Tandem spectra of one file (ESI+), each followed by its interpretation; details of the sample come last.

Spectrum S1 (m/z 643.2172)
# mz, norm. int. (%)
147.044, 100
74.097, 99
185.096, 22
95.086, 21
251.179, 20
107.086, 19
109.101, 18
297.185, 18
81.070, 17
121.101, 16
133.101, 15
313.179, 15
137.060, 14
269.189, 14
Low-mass fragments fit 137.060 C8H9O2+, 109.101 C8H13+, 107.086 C8H11+, 95.086 C7H11+, 81.070 C6H9+. It comes off at 531 s.

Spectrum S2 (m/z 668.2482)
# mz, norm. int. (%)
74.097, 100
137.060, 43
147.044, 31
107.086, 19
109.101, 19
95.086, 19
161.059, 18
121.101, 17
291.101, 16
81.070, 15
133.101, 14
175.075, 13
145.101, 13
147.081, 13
Low-mass fragments fit 137.060 C8H9O2+, 109.101 C8H13+, 107.086 C8H11+, 95.086 C7H11+. It comes off at 531 s.

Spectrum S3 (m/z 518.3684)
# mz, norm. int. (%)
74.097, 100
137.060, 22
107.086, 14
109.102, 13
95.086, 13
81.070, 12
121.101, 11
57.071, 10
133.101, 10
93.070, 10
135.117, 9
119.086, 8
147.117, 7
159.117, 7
Low-mass fragments fit 119.086 C9H11+, 109.102 C8H13+, 107.086 C8H11+, 95.086 C7H11+, 93.070 C7H9+, 81.070 C6H9+. It comes off at 532 s.

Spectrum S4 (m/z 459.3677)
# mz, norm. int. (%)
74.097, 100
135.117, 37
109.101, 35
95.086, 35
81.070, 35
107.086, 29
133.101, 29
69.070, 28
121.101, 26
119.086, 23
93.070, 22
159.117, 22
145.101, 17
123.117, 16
Low-mass fragments fit 123.117 C9H15+, 119.086 C9H11+, 109.101 C8H13+, 107.086 C8H11+, 95.086 C7H11+, 93.070 C7H9+, 81.070 C6H9+. It comes off at 533 s.

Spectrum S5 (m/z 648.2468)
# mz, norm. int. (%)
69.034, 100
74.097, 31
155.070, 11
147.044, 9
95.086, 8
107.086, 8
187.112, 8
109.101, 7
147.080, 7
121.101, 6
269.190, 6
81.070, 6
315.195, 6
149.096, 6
Low-mass fragments fit 155.070 C8H11O3+, 109.101 C8H13+, 107.086 C8H11+, 95.086 C7H11+. It comes off at 533 s.

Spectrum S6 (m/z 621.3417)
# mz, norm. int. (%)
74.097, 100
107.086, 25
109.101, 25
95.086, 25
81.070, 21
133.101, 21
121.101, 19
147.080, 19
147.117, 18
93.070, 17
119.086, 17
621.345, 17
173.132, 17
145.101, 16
Low-mass fragments fit 119.086 C9H11+, 109.101 C8H13+, 107.086 C8H11+, 95.086 C7H11+, 93.070 C7H9+. It comes off at 533 s.

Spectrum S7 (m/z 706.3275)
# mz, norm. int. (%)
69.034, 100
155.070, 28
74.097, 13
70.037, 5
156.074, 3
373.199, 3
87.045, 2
[M+NH4]+ of C32H48O16; best candidate, uncertain: CC1CC(=O)OC(C)CC(=O)OC(C)CC(=O)OC(C)CC(=O)OC(C)CC(=O)OC(C)CC(=O)OC(C)CC(=O)OC(C)CC(=O)O1. (p = 0.63). It comes off at 534 s.
Chance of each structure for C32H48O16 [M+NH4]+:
  CC1CC(=O)OC(C)CC(=O)OC(C)CC(=O)OC(C)CC(=O)OC(C)CC(=O)OC(C)CC(=O)OC(C)CC(=O)OC(C)CC(=O)O1 63%
  not listed 37%
Peak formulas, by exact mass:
  155.070: C8H11O3+
  69.034: C4H5O+

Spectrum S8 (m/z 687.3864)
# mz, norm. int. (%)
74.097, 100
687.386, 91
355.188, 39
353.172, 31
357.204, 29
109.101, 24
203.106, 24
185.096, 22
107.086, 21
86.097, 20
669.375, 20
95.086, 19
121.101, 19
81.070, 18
Low-mass fragments fit 109.101 C8H13+, 107.086 C8H11+, 95.086 C7H11+, 86.097 C5H12N+, 81.070 C6H9+. It comes off at 537 s.

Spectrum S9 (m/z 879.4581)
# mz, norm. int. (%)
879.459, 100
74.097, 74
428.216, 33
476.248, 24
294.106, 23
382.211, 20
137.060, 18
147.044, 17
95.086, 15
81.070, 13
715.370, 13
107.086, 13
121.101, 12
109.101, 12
Low-mass fragments fit 137.060 C8H9O2+, 109.101 C8H13+, 107.086 C8H11+, 81.070 C6H9+. It comes off at 537 s.

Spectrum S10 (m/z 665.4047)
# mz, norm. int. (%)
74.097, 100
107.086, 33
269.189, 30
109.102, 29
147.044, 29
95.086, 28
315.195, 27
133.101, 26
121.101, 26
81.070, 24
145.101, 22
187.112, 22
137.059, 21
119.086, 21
Low-mass fragments fit 119.086 C9H11+, 109.102 C8H13+, 107.086 C8H11+, 95.086 C7H11+. It comes off at 538 s.

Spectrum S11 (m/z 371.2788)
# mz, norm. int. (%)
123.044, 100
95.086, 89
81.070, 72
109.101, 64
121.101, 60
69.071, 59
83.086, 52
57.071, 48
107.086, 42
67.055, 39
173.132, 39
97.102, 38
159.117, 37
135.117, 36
Tentative composition C21H39O5+. (p = 0.83). It comes off at 538 s.
Peak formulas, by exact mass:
  123.044: C7H7O2+
  109.101: C8H13+
  107.086: C8H11+
  97.102: C7H13+
  95.086: C7H11+
  83.086: C6H11+
  81.070: C6H9+
  69.071: C5H9+
  67.055: C5H7+
  57.071: C4H9+

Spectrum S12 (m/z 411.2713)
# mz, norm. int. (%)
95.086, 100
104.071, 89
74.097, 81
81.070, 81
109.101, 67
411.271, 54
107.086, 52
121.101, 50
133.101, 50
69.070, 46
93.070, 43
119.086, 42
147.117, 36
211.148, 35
Low-mass fragments fit 119.086 C9H11+, 109.101 C8H13+, 107.086 C8H11+, 104.071 C4H10NO2+, 95.086 C7H11+, 93.070 C7H9+. It comes off at 538 s.

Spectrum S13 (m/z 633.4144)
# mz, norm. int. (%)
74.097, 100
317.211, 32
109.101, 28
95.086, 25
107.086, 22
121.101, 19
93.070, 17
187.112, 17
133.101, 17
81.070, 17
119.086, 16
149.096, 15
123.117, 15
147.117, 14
Tentative composition C40H57O6+. (p = 0.78). It comes off at 538 s.
Chance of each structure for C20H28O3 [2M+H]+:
  CC(C)(O)c1ccc2c(c1)CCC1C(C)(C(=O)O)CCCC21C 30%
  CC(C)c1ccc2c(c1)C(O)CC1C(C)(C(=O)O)CCCC21C 6%
  not listed 64%
Peak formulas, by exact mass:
  317.211: C20H29O3+
  187.112: C13H15O+
  123.117: C9H15+
  119.086: C9H11+
  109.101: C8H13+
  107.086: C8H11+
  95.086: C7H11+
  93.070: C7H9+
  81.070: C6H9+

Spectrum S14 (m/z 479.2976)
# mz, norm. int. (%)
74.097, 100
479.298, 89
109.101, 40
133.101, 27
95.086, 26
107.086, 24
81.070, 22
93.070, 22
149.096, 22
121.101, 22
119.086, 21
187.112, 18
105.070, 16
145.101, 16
Low-mass fragments fit 119.086 C9H11+, 109.101 C8H13+, 107.086 C8H11+, 105.070 C8H9+, 95.086 C7H11+, 93.070 C7H9+. It comes off at 539 s.

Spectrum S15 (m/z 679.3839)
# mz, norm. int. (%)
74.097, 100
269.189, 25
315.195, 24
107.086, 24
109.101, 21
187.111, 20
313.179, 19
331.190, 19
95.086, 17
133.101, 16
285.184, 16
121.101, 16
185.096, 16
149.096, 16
Low-mass fragments fit 109.101 C8H13+, 107.086 C8H11+, 95.086 C7H11+. It comes off at 540 s.

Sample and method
Source given for the study: environmental samples
Acquired on: Q Exactive HF
Preparation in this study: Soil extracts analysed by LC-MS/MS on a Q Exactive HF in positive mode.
Material: forest soil
Method: positive mode LC-MS/MS, Q Exactive HF
Setting: forest
Project: Tuebingen Forest Soil Meta-Metabolome
Tags: Soil, Meta-Metabolome
